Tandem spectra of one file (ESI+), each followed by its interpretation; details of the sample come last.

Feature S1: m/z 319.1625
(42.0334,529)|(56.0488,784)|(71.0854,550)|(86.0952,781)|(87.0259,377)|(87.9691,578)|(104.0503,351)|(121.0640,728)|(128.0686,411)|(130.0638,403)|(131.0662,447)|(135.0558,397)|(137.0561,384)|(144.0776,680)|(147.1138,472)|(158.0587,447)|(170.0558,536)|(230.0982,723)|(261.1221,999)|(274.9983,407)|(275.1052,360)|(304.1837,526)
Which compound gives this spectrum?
Fragments with one fitting formula: 104.0503 C7H6N+, 86.0952 C5H12N+, 71.0854 C5H11+, 56.0488 C3H6N+, 42.0334 C2H4N+.

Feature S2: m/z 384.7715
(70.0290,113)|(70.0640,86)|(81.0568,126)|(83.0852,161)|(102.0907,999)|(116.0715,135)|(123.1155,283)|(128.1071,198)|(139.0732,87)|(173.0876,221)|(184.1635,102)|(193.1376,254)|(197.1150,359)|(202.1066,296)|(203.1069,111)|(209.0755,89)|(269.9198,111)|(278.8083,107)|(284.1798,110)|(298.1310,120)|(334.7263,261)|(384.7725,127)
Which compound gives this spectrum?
Fragments with one fitting formula: 116.0715 C5H10NO2+, 83.0852 C6H11+, 70.0640 C4H8N+, 70.0290 C3H4NO+.

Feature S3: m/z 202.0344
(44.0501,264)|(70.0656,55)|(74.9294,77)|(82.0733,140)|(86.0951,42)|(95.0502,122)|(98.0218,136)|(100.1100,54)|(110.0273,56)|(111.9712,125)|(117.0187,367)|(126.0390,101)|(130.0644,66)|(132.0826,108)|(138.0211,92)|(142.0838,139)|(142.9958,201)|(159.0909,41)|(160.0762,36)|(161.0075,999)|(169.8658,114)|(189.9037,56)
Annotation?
Assigned ions: 161.0075 C5H5O6+, 117.0187 C4H5O4+, 95.0502 C6H7O+, 70.0656 C4H8N+. Best ion formula, uncertain: C7H8NO6+. Confidence 0.66.

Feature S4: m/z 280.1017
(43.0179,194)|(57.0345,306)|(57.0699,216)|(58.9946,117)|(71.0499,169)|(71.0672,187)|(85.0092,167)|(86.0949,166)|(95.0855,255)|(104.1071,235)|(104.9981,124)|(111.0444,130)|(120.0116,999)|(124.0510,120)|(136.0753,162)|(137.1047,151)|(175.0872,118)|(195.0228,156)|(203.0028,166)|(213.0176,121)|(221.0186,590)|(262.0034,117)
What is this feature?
Fragments with one fitting formula: 104.1071 C5H14NO+, 95.0855 C7H11+, 57.0699 C4H9+, 57.0345 C3H5O+, 43.0179 C2H3O+.

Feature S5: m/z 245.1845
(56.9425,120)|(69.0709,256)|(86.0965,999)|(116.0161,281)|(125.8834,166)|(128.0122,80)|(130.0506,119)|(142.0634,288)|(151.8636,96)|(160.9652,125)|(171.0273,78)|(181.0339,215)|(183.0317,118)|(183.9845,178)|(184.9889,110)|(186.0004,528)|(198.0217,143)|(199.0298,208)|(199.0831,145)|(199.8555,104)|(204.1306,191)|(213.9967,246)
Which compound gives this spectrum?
Fragments with one fitting formula: 86.0965 C5H12N+.

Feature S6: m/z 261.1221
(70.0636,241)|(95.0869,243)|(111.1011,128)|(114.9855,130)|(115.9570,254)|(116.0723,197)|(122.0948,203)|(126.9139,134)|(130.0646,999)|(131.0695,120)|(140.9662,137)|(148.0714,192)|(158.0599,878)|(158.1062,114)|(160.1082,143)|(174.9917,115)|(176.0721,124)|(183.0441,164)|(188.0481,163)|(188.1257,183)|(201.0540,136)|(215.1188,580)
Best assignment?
Fragments with one fitting formula: 130.0646 C9H8N+. Tentative formulas, best first: C14H17N2O3+ 0.39.

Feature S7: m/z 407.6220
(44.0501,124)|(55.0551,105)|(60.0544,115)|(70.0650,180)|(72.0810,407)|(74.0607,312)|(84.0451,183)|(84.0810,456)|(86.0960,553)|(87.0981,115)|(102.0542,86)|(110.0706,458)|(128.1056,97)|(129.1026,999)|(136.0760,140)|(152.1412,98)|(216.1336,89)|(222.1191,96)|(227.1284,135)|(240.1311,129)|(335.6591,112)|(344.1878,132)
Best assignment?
Fragments with one fitting formula: 129.1026 C6H13N2O+, 86.0960 C5H12N+, 84.0810 C5H10N+, 74.0607 C3H8NO+, 72.0810 C4H10N+.

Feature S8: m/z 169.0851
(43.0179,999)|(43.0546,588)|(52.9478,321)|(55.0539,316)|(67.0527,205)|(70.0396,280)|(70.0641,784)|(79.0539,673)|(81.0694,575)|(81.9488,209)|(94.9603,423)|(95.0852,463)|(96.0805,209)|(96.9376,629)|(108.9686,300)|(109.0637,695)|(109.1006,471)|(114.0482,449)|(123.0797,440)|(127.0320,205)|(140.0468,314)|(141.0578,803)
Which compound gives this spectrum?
Precursor loses CH2O2 to 123.0797, C2H4O2 to 109.0637, C2H2O3 to 95.0852. Fragments with one fitting formula: 109.1006 C8H13+, 81.0694 C6H9+, 79.0539 C6H7+, 43.0546 C3H7+, 43.0179 C2H3O+.

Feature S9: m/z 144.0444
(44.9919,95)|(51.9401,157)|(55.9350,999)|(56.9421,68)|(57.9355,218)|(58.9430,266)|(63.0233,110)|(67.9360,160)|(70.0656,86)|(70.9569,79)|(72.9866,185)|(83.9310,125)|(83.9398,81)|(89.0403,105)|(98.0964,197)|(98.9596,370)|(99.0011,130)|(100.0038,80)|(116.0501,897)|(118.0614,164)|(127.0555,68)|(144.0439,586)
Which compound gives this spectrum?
Precursor loses CO to 116.0501. Best ion formula, uncertain: C9H6NO+. The call may need more than this one scan. Some main peaks are unassigned, so the spectrum may be mixed.

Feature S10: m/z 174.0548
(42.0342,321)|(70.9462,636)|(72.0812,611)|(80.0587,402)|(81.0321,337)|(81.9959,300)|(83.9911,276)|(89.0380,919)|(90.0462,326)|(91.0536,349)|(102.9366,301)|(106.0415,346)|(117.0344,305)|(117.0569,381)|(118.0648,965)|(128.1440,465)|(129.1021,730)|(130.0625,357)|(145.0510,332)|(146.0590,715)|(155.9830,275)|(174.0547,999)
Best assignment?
Precursor loses CO to 146.0590. Fragments: 146.0590 C9H8NO+, 118.0648 C8H8N+, 117.0344 C8H5O+, 91.0536 C7H7+, 89.0380 C7H5+, 42.0342 C2H4N+. Likely formula C10H7NO2 ([M+H]+, ion C10H8NO2+).

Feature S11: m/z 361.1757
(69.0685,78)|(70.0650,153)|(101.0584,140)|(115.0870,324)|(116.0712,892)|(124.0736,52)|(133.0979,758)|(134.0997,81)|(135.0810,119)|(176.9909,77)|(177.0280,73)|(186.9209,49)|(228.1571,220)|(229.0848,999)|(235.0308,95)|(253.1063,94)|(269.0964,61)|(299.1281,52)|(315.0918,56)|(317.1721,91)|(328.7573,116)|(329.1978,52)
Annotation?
Best ion formula, uncertain: C19H25N2O5+. Confidence 0.57.

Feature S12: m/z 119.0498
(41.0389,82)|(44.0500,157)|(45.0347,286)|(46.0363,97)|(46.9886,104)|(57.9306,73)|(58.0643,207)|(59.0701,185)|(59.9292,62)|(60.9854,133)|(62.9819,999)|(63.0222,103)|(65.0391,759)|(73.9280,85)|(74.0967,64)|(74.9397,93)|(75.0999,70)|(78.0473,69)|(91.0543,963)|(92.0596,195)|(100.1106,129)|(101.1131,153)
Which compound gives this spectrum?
Precursor loses CO to 91.0543. Fragment formulas: 91.0543 C7H7+, 65.0391 C5H5+, 63.0222 C5H3+. Ion formula C8H7O+; adduct and structure open. Some main peaks are unassigned, so the spectrum may be mixed.

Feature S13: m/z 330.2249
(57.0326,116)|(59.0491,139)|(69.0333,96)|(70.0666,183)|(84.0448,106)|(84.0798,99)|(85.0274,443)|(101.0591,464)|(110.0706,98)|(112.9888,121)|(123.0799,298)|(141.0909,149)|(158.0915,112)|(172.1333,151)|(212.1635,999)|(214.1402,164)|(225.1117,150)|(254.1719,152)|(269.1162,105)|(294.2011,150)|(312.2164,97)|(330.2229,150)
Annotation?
Fragments with one fitting formula: 110.0706 C5H8N3+, 84.0798 C5H10N+, 84.0448 C4H6NO+, 59.0491 C3H7O+, 57.0326 C3H5O+. Tentative formulas, best first: C13H28N7O3+ 0.26.

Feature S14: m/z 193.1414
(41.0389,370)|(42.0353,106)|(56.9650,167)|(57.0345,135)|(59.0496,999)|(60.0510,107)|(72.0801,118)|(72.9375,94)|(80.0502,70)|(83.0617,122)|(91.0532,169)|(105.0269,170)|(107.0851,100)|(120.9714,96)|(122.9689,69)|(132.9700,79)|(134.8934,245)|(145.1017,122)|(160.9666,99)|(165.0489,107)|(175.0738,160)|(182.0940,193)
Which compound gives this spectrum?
Fragments with one fitting formula: 72.0801 C4H10N+.

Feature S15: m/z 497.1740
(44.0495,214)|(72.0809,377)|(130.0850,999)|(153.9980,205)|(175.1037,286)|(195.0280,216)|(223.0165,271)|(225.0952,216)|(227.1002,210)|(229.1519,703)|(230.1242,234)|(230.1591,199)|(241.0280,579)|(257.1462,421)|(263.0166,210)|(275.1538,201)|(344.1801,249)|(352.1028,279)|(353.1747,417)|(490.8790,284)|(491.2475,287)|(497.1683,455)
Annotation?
Fragments with one fitting formula: 72.0809 C4H10N+, 44.0495 C2H6N+.

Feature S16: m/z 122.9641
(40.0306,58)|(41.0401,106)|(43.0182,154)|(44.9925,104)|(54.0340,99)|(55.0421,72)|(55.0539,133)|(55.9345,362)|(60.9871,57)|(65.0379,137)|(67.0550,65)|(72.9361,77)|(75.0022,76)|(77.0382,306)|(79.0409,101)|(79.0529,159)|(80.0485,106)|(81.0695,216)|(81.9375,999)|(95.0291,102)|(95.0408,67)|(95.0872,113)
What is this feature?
Likely iron adduct ion: FeC3H3N2+. Confidence 0.94.

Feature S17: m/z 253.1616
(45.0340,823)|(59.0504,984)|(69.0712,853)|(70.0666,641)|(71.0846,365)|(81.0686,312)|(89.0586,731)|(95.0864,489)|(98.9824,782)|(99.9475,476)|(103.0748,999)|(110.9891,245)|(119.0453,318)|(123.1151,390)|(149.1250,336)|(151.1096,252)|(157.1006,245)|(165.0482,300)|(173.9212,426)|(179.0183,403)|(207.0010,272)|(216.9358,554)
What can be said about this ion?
Fragments with one fitting formula: 95.0864 C7H11+, 89.0586 C4H9O2+, 71.0846 C5H11+, 45.0340 C2H5O+.

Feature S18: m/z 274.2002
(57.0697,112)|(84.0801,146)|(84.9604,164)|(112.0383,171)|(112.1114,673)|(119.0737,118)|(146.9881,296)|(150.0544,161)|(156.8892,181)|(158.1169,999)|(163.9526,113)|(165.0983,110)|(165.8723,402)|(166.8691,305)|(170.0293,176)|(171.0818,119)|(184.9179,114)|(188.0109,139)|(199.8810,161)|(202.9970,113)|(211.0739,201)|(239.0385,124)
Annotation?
Best ion formula, uncertain: C14H28NO4+. This scan alone may not settle the call. Some main peaks are unassigned, so the spectrum may be mixed.

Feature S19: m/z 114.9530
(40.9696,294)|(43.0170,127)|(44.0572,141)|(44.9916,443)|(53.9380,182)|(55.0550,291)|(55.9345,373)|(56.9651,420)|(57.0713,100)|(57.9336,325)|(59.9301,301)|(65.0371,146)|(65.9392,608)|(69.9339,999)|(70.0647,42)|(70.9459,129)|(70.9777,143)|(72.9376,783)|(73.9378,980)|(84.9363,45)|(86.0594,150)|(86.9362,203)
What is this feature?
Likely inorganic or metal-containing ion. Confidence 0.80.

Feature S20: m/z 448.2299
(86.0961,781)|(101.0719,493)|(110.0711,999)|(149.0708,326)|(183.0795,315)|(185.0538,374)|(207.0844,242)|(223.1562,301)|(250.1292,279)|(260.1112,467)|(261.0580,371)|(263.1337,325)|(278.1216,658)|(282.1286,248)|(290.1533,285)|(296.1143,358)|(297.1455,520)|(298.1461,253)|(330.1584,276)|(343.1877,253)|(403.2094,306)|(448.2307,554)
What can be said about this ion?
Precursor loses CH3NO to 403.2094. Fragments with one fitting formula: 101.0719 C4H9N2O+, 86.0961 C5H12N+.

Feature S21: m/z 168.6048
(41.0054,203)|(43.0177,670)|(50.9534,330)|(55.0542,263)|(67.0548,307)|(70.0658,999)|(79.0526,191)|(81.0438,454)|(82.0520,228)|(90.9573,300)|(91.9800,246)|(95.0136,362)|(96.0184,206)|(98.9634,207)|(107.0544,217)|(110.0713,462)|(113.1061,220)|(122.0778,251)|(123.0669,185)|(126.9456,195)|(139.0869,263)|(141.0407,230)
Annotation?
No annotation.

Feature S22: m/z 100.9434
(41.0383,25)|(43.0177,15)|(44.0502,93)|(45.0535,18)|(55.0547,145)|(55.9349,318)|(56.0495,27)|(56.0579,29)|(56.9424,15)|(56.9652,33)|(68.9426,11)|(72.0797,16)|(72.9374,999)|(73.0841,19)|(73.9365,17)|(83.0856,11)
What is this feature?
Unassigned.

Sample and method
Organism or sample type: Homo sapiens
Instrument: 6545 Q-TOF LC/MS
Study: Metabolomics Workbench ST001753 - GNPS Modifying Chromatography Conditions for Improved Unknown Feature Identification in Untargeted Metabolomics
